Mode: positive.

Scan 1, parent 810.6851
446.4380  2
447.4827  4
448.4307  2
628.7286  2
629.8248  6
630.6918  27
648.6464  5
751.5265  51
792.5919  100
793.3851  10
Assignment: Best ion formula, uncertain: C48H92NO8+. Some main peaks are unassigned, so the spectrum may be mixed. Retention 23.7 min.

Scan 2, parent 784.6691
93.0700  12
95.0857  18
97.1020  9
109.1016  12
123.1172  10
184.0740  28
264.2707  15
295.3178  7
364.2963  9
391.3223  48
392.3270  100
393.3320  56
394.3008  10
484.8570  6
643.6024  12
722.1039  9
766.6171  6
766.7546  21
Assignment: The ion is C46H90NO8+. Retention 23.7 min.

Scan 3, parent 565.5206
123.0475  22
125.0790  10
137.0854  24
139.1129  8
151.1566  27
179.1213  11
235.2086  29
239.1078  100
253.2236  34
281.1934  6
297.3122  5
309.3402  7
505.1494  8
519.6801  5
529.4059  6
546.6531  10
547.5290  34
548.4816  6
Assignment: Best ion formula, uncertain: C36H69O4+. Some main peaks are unassigned, so the spectrum may be mixed. Retention 23.8 min.

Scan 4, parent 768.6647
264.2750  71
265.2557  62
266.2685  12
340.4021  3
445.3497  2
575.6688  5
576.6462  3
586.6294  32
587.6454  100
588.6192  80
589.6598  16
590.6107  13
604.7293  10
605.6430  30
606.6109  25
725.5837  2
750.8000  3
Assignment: Mass differences fit C6H10O5 to 606.6109. The ion is C46H88NO7+. The selected precursor is its M+2 isotope peak. Retention 23.8 min.

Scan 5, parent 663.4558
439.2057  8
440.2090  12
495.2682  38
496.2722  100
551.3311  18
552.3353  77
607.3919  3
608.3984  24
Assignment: Likely Tris(2,4-di-tert-butylphenyl)phosphate, CC(C)(C)c1ccc(OP(=O)(Oc2ccc(C(C)(C)C)cc2C(C)(C)C)Oc2ccc(C(C)(C)C)cc2C(C)(C)C)c(C(C)(C)C)c1 (C42H63O4P, [M+H]+). Retention 23.8 min.

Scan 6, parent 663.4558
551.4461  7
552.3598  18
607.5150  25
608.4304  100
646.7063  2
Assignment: The ion is C42H64O4P+. This scan alone may not settle the call. Retention 23.8 min.

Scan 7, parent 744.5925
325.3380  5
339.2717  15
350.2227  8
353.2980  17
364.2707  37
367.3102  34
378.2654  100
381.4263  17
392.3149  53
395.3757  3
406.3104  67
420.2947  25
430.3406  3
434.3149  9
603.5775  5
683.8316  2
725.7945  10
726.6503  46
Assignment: Best ion formula, uncertain: C42H83NO7P+. Likely class: Glycerophospholipids. Retention 23.8 min.

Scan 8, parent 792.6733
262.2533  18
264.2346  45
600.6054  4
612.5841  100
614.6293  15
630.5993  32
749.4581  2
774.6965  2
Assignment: Tentatively the lipid HexCer 42:2;O2 (C48H91NO8, [M+H-H2O]+). This scan alone may not settle the call. Retention 23.8 min.

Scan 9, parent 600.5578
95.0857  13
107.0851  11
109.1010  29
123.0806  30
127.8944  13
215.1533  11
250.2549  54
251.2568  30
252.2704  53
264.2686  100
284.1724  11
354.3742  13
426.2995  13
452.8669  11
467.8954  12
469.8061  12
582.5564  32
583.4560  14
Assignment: Best ion formula, uncertain: C36H74NO5+. Retention 23.8 min.

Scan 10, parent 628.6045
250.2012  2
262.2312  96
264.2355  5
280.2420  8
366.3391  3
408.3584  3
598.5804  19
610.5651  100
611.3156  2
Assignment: The ion is C42H78NO2+. This scan alone may not settle the call. Retention 23.8 min.

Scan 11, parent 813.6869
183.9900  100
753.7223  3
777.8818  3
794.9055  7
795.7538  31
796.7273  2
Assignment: Best ion formula, uncertain: C47H94N2O6P+. This scan alone may not settle the call. Some main peaks are unassigned, so the spectrum may be mixed. Retention 23.8 min.

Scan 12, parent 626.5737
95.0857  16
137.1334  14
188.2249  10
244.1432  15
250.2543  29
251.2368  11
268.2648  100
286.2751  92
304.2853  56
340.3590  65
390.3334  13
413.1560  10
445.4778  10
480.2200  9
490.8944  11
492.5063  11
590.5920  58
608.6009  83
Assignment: Probably Cer 38:1;O4, C38H75NO5, as [M+H]+. Retention 23.8 min.

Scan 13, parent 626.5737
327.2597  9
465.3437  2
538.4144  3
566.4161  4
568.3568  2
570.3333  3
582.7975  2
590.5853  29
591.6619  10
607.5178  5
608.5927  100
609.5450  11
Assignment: Best ion formula, uncertain: C38H76NO5+. Some main peaks are unassigned, so the spectrum may be mixed. Retention 23.8 min.

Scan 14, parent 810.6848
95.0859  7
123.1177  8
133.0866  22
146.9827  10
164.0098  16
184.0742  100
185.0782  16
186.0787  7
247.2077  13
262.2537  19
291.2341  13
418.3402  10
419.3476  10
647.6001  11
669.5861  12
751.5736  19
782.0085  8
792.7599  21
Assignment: Fragments with one fitting formula: 133.0866 C6H13O3+, 123.1177 C9H15+, 95.0859 C7H11+. Often a marker: 133.0866 (polyethylene glycol unit); isomers are possible. Formula: undetermined. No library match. Retention 23.9 min.

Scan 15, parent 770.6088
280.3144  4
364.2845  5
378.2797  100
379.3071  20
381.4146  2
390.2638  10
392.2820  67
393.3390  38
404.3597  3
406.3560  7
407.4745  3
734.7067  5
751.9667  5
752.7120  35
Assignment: Best ion formula, uncertain: C44H85NO7P+. Likely class: Glycerophospholipids. Retention 23.9 min.

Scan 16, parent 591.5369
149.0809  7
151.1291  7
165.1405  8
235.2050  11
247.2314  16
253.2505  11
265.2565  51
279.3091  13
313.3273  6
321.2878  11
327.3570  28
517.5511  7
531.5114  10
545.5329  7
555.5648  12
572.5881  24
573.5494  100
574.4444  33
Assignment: Best ion formula, uncertain: C38H71O4+. Some main peaks are unassigned, so the spectrum may be mixed. Retention 23.9 min.

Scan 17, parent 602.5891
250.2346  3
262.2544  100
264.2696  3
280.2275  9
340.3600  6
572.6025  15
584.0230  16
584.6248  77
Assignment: C40H76NO2+; most likely C40H77NO3 as [M+H-H2O]+. No structure assigned. Some main peaks are unassigned, so the spectrum may be mixed. Retention 23.9 min.

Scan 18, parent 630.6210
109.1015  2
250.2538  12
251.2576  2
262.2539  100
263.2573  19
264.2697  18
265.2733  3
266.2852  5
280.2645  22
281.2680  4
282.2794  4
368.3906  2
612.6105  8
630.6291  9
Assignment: Tentatively the lipid Cer 42:2;O2 (C42H81NO3, [M+H-H2O]+). Retention 23.9 min.

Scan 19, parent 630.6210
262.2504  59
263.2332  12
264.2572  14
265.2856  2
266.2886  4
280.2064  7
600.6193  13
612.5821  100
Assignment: The ion is C42H80NO2+. This scan alone may not settle the call. Retention 23.9 min.

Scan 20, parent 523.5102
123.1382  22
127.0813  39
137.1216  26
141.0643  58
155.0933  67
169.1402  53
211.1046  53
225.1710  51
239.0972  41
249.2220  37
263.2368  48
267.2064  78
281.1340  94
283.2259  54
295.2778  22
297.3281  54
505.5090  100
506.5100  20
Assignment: Best ion formula, uncertain: C34H67O3+. Retention 23.9 min.

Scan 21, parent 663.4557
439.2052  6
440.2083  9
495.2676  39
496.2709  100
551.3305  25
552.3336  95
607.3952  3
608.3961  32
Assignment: Likely Tris(2,4-di-tert-butylphenyl)phosphate, CC(C)(C)c1ccc(OP(=O)(Oc2ccc(C(C)(C)C)cc2C(C)(C)C)Oc2ccc(C(C)(C)C)cc2C(C)(C)C)c(C(C)(C)C)c1 (C42H63O4P, [M+H]+). Retention 23.9 min.

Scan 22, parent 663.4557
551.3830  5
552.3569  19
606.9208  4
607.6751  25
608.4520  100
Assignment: The ion is C42H64O4P+. This scan alone may not settle the call. Some main peaks are unassigned, so the spectrum may be mixed. Retention 23.9 min.

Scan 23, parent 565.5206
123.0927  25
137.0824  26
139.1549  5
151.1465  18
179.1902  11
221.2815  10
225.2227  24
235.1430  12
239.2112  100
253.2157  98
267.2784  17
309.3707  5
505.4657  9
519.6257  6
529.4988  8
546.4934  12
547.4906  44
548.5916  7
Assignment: The ion is C36H69O4+. This scan alone may not settle the call. Some main peaks are unassigned, so the spectrum may be mixed. Retention 24.0 min.

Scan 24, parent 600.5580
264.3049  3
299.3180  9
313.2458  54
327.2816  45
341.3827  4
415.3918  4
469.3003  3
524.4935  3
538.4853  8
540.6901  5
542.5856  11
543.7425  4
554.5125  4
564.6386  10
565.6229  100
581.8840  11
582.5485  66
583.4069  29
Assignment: Mass differences fit H2O to 582.5485. Best ion formula, uncertain: C36H74NO5+. Some main peaks are unassigned, so the spectrum may be mixed. Retention 24.0 min.

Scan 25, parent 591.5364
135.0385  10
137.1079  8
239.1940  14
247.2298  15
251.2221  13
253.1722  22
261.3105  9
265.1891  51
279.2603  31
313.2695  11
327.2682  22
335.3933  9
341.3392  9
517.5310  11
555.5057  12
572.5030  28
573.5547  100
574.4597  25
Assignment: The ion is C38H71O4+. This scan alone may not settle the call. Some main peaks are unassigned, so the spectrum may be mixed. Retention 24.0 min.

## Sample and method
Organism or sample type: Homo sapiens
Instrument: LTQ Orbitrap Velos
Run details: treatment: mock infection; material: cells; strain: HEK293T-ACE2; time: 24 h
Project: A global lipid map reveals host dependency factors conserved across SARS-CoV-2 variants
